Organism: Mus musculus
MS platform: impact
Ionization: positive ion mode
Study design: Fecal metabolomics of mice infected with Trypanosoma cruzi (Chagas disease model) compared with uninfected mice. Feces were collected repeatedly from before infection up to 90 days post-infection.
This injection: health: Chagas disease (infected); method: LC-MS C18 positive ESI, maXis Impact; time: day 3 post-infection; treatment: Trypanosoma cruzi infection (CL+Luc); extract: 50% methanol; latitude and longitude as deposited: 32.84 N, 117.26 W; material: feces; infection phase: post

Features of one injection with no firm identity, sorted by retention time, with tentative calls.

add_spectrum(spectrum=1, precursor_mz=437.0970, rt_sec=158, productMz=np.array([162.0605, 163.0634, 190.0546, 208.0650, 230.0467, 231.0497, 264.0217, 282.0324, 300.0431, 411.0791]), y=np.array([41, 5, 6, 7, 100, 13, 8, 25, 4, 4]), ann=["", "", "", "", "C12H8NO4+", "", "", "", "", ""])
ID: Best ion formula, uncertain: C20H18N2NaO8+.

add_spectrum(spectrum=2, precursor_mz=208.0648, rt_sec=159, productMz=np.array([92.0565, 116.0557, 134.0658, 144.0501, 145.0536, 148.0448, 162.0603, 163.0634]), y=np.array([3, 14, 18, 26, 2, 9, 100, 7]), ann=["", "", "", "C6H10NOS+ (loss of CH2O2 + H2O)", "", "C5H10NO2S+ (loss of C2H4O2)", "C6H12NO2S+ (loss of CH2O2)", ""])
ID: Ion C7H14NO4S+, likely [M+H]+ of C7H13NO4S; structure open. Class: Carboxylic acids and derivatives.

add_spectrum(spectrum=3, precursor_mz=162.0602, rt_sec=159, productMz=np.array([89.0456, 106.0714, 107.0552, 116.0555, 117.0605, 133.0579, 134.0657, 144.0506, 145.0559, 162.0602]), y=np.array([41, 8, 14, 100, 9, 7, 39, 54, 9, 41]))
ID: Best ion formula, uncertain: C6H12NO2S+. A better scan would help confirm this.

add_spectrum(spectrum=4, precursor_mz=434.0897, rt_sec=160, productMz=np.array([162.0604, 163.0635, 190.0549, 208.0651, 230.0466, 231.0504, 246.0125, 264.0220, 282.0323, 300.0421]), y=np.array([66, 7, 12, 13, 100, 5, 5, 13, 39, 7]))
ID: Ranked ion formulas (unconfirmed): C15H20N3O10S+, score 0.19.

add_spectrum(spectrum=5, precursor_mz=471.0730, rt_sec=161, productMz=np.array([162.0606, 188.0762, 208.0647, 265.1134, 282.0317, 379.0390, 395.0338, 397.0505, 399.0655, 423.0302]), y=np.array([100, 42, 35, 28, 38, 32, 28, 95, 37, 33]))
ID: Reads as metal adduct ion.

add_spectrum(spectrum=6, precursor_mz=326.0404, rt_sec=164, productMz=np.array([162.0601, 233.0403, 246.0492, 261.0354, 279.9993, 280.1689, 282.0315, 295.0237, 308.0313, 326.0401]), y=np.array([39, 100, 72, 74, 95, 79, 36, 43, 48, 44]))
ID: Likely Urothion, CSc1c(C(O)CO)sc2nc3nc(N)[nH]c(=O)c3nc12 (C11H11N5O3S2, [M+H]+).

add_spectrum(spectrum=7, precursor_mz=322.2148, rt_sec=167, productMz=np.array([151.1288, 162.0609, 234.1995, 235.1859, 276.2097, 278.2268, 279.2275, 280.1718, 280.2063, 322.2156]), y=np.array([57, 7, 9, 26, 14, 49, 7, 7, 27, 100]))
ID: Precursor loses C2H2O to 280.2063, CO2 to 278.2268, CH2O2 to 276.2097.

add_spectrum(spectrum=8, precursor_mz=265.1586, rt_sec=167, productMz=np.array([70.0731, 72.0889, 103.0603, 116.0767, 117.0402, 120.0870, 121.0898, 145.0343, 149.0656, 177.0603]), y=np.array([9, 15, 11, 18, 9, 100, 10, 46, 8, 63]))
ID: Ion C14H21N2O3+, likely [M+H]+ of C14H20N2O3; structure open. Some main peaks are unassigned, so the spectrum may be mixed.

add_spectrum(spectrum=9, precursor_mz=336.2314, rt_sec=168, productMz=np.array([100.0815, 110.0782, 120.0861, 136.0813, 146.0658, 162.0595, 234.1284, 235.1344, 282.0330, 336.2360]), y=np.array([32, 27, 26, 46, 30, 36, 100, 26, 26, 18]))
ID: Best ion formula, uncertain: C18H30N3O3+. A better scan would help confirm this. Some main peaks are unassigned, so the spectrum may be mixed.

add_spectrum(spectrum=10, precursor_mz=319.1542, rt_sec=169, productMz=np.array([151.1281, 231.0806, 233.1445, 259.1231, 277.1333, 278.1367, 278.2266, 284.1182, 302.1290, 319.1513]), y=np.array([15, 25, 8, 35, 100, 12, 12, 12, 33, 12]), ann=["", "", "", "", "C13H17N4O3+ (loss of CH2N2)", "", "", "C14H14N5O2+ (loss of H2O + NH3)", "C14H16N5O3+ (loss of NH3)", "precursor"])
ID: Best ion formula, uncertain: C14H19N6O3+. A better scan would help confirm this.

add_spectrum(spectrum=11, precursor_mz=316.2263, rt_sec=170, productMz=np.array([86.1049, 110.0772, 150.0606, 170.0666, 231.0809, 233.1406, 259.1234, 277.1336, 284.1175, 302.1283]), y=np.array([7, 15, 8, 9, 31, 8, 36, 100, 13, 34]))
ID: Best ion formula, uncertain: C15H30N3O4+. A better scan would help confirm this. Some main peaks are unassigned, so the spectrum may be mixed.

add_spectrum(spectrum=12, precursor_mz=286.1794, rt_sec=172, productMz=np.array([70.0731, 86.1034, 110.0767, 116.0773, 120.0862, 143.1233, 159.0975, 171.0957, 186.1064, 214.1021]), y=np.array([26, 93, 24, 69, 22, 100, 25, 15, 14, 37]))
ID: Ion C13H24N3O4+, likely [M+H]+ of C13H23N3O4; structure open. Some main peaks are unassigned, so the spectrum may be mixed.

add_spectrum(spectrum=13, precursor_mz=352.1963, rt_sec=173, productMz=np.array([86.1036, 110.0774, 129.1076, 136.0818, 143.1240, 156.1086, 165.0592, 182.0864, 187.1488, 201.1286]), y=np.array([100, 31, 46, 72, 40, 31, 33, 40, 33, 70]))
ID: Not annotated.

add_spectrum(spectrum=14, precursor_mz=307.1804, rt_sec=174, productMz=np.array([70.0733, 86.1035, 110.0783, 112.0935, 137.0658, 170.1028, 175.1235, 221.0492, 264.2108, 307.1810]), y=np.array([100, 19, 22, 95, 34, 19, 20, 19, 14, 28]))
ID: No confident match or formula.

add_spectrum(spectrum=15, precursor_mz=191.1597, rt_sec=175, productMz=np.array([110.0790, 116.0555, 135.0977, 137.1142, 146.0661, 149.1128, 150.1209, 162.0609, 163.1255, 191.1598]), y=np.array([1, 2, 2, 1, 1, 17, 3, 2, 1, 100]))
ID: Precursor loses C3H6 to 149.1128, C4H8 to 135.0977.
